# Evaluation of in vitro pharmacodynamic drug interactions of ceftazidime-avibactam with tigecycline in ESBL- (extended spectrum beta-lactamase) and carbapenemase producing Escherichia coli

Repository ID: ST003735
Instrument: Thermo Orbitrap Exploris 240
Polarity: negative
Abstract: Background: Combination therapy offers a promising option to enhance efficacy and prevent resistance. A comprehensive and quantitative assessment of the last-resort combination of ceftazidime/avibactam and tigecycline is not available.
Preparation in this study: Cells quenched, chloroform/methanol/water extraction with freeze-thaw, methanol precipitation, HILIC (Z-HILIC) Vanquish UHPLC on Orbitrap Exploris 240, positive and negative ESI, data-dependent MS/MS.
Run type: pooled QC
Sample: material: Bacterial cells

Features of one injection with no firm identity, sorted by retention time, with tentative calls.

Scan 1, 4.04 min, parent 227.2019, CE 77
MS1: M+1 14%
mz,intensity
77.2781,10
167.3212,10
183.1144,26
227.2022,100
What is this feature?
Ion formula C14H27O2-; adduct and structure open. This scan alone may not settle the call.

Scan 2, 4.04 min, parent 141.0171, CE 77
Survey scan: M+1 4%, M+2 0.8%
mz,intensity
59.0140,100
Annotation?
Tentative composition C4H6NaO4-. Another ion of the same compound would help confirm this.
Peak assignments: 59.0140 = C2H3O2- (loss of C2H3NaO2)

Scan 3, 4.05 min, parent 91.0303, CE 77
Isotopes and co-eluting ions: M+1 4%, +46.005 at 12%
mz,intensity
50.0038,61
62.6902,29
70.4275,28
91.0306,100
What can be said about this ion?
C5H3N2-; most likely C5H4N2 as [M-H]-. No structure assigned. This scan alone may not settle the call.
Chance of each structure for C5H4N2 [M-H]-: 0.34 Pyrrole-2-carbonitrile, N#Cc1ccc[nH]1; 0.07 1H-pyrrole-3-carbonitrile, N#Cc1cc[nH]c1; 0.03 pent-2-enedinitrile, N#CC=CCC#N; 0.56 other
Peak assignments: 91.0306 = C5H3N2- (precursor); 50.0038 = C3N- (loss of C2H3N)

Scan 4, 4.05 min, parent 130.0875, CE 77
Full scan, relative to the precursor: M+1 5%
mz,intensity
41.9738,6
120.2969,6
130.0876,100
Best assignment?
Ion formula C6H12NO2-; adduct and structure open. This scan alone may not settle the call.

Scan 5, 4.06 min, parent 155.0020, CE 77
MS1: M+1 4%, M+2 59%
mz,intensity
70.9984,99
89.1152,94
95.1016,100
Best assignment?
Tentative composition C3H7O5S-. This scan alone may not settle the call. Much of the strong signal is not assigned to this ion.

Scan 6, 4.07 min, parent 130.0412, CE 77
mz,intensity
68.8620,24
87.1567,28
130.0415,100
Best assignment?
Ion formula C7H4N3-; adduct and structure open. This scan alone may not settle the call. The spectrum may be mixed.

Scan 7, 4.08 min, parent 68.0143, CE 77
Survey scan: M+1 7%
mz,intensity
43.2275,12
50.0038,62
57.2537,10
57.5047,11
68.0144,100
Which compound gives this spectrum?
C3H2NO-; most likely C3H3NO as [M-H]-. No structure assigned. This scan alone may not settle the call.
Chance of each structure for C3H3NO [M-H]-: 0.24 2-aminocycloprop-2-en-1-one, Nc1cc1=O; 0.07 Propiolamide, C#CC(N)=O; 0.04 1-azabicyclo[1.1.0]butan-2-one, O=C1C2CN12; 0.65 other
Peak assignments: 68.0144 = C3H2NO- (precursor); 50.0038 = C3N- (loss of H2O)

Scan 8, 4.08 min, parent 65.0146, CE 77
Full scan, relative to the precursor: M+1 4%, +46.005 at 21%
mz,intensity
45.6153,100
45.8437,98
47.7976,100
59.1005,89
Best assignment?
Tentative composition C3HN2-. This scan alone may not settle the call. Much of the strong signal is not assigned to this ion.
